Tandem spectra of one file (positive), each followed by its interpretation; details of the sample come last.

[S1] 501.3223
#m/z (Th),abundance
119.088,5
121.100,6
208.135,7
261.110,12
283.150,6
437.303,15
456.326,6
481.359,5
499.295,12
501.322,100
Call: Mass differences fit CH2O2 + H2O to 437.303. Low-mass fragments fit 121.100 C9H13+. RT = 5.2 min

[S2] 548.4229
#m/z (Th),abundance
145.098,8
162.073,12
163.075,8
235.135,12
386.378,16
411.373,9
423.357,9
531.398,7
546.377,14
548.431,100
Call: Unassigned. RT = 8.0 min

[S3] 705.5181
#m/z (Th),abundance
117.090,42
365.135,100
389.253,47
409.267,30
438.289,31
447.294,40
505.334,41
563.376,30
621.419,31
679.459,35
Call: Low-mass fragments fit 117.090 C6H13O2+. RT = 10.7 min

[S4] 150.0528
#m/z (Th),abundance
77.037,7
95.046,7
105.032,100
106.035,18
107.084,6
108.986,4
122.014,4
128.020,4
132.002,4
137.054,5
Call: Low-mass fragments fit 77.037 C6H5+. RT = 11.7 min

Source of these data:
Sample origin: Homo sapiens
MS platform: maXis
Study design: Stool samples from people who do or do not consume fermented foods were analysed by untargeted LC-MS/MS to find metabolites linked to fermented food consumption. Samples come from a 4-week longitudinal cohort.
This injection: material: feces
Project: Danone fermentation study
Keywords: fecal, fermentation, fermented foods
Accession: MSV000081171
